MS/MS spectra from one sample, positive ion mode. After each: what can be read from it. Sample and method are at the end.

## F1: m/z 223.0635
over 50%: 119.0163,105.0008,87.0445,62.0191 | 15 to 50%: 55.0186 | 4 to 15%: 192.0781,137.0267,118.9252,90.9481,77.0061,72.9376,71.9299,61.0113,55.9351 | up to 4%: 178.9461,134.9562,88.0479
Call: Low-mass fragments fit 87.0445 C4H7O2+, 55.0186 C3H3O+. No formula scored well. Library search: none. tR 1.3 min.

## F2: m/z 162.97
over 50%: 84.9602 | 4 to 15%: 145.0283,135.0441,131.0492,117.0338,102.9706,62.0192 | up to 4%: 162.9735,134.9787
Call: Likely inorganic or metal-containing ion. This scan alone may not settle the call. tR 1.3 min.

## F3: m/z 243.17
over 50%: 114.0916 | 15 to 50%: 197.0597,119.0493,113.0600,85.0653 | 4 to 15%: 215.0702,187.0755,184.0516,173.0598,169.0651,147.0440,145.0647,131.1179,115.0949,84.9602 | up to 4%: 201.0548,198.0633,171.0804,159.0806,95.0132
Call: Low-mass fragments fit 131.1179 C6H15N2O+, 114.0916 C6H12NO+, 113.0600 C6H9O2+, 85.0653 C5H9O+. No formula scored well. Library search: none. tR 1.3 min.

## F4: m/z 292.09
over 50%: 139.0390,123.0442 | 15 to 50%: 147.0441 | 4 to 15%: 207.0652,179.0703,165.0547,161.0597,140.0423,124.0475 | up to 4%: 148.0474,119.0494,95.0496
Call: [M+H]+ of C15H14O6, probably epicatechin, Oc1cc(O)c2c(c1)OC(c1ccc(O)c(O)c1)C(O)C2. Likely class: Flavonoids. The selected precursor is its M+1 isotope peak. tR 1.3 min.

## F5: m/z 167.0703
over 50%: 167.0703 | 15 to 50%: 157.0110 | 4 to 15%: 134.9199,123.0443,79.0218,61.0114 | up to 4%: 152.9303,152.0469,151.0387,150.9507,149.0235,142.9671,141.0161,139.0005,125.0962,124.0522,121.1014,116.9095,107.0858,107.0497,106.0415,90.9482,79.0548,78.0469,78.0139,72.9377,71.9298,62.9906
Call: Low-mass fragments fit 123.0443 C7H7O2+, 107.0858 C8H11+, 107.0497 C7H7O+, 79.0548 C6H7+. No formula scored well. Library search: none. tR 1.3 min.

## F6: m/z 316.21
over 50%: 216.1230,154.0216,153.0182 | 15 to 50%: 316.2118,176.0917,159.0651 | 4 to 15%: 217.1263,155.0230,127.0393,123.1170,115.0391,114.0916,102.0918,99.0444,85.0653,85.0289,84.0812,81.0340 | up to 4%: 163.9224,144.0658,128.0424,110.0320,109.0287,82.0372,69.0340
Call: Low-mass fragments fit 123.1170 C9H15+, 115.0391 C5H7O3+, 114.0916 C6H12NO+, 102.0918 C5H12NO+, 85.0653 C5H9O+, 84.0812 C5H10N+, 81.0340 C5H5O+. No formula scored well. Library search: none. tR 1.3 min.

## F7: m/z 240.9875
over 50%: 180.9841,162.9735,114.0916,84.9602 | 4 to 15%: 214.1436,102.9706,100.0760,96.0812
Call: Likely inorganic or metal-containing ion. tR 1.3 min.

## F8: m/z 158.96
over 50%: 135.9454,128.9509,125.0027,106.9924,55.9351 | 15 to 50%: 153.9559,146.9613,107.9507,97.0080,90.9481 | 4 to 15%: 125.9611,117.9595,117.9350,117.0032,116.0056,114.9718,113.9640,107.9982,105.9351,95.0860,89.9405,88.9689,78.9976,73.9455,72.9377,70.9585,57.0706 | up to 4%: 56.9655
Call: Likely inorganic or metal-containing ion. tR 1.3 min.

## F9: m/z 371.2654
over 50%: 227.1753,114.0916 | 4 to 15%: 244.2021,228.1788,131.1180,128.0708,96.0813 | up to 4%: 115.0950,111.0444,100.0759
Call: Low-mass fragments fit 131.1180 C6H15N2O+, 128.0708 C6H10NO2+, 114.0916 C6H12NO+, 96.0813 C6H10N+. No formula scored well. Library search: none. tR 1.3 min.

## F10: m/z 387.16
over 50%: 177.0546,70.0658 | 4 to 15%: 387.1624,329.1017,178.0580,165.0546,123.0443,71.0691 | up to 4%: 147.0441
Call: Low-mass fragments fit 123.0443 C7H7O2+, 70.0658 C4H8N+. Often a marker: 70.0658 (proline immonium); isomers are possible. No formula scored well. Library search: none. tR 1.3 min.

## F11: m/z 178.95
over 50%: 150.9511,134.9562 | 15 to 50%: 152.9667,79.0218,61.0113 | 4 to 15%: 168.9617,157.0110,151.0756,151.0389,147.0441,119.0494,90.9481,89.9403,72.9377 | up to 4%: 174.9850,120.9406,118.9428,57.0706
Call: Likely inorganic or metal-containing ion. tR 1.3 min.

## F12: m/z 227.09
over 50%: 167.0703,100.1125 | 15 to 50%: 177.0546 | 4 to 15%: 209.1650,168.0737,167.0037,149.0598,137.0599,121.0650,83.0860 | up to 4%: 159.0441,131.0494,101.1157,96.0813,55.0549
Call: Low-mass fragments fit 121.0650 C8H9O+, 83.0860 C6H11+. No formula scored well. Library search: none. tR 1.3 min.

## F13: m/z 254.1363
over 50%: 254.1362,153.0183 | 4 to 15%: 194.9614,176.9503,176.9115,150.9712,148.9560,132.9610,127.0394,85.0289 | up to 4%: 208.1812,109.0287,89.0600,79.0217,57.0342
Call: Low-mass fragments fit 85.0289 C4H5O2+, 57.0342 C3H5O+. No formula scored well. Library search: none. tR 1.4 min.

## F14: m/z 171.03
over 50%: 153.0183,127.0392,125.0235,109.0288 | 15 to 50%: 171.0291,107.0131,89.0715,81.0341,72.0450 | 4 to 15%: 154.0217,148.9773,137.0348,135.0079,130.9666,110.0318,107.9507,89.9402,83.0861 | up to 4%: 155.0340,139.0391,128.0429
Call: Low-mass fragments fit 127.0392 C6H7O3+, 125.0235 C6H5O3+, 109.0288 C6H5O2+, 81.0341 C5H5O+. No formula scored well. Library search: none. tR 1.4 min.

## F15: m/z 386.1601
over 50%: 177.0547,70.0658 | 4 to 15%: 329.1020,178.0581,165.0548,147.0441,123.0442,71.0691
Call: Low-mass fragments fit 123.0442 C7H7O2+, 70.0658 C4H8N+. Often a marker: 70.0658 (proline immonium); isomers are possible. No formula scored well. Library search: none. tR 1.4 min.

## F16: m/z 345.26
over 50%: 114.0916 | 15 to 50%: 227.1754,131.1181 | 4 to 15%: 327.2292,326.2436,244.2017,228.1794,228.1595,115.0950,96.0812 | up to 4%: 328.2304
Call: Low-mass fragments fit 131.1181 C6H15N2O+, 114.0916 C6H12NO+, 96.0812 C6H10N+. No formula scored well. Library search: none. tR 1.4 min.

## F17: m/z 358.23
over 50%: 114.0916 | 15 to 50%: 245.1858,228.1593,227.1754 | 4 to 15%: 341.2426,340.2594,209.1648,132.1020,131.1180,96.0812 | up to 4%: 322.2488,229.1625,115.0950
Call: Low-mass fragments fit 132.1020 C6H14NO2+, 131.1180 C6H15N2O+, 114.0916 C6H12NO+, 96.0812 C6H10N+. No formula scored well. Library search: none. tR 1.4 min.

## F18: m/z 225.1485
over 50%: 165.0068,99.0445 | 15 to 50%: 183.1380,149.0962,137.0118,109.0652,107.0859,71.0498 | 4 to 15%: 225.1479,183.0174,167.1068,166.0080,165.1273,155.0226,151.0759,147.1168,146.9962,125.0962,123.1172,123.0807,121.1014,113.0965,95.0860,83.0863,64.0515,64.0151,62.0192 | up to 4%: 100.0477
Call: Low-mass fragments fit 149.0962 C10H13O+, 125.0962 C8H13O+, 123.1172 C9H15+, 123.0807 C8H11O+, 113.0965 C7H13O+, 109.0652 C7H9O+, 107.0859 C8H11+, 99.0445 C5H7O2+, 95.0860 C7H11+, 83.0863 C6H11+, 71.0498 C4H7O+. No formula scored well. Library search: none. tR 1.4 min.

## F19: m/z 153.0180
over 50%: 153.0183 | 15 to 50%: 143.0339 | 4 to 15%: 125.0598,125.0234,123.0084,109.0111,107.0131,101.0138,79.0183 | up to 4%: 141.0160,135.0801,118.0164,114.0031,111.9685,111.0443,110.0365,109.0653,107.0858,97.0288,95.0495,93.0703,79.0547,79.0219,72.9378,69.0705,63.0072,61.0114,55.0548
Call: Low-mass fragments fit 125.0234 C6H5O3+, 97.0288 C5H5O2+, 79.0183 C5H3O+. No formula scored well. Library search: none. tR 1.4 min.

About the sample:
Organism or sample type: Euphorbiaceae
MS platform: Q-Exactive Plus
Preparation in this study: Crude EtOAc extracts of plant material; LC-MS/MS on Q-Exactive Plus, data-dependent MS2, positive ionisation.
Sample metadata: material: plant crude extract; method: Q-Exactive Plus, ddMS2, positive mode; setting: New Caledonia; extract: ethyl acetate
Dataset: New Caledonian Euphorbiaceae part2
MassIVE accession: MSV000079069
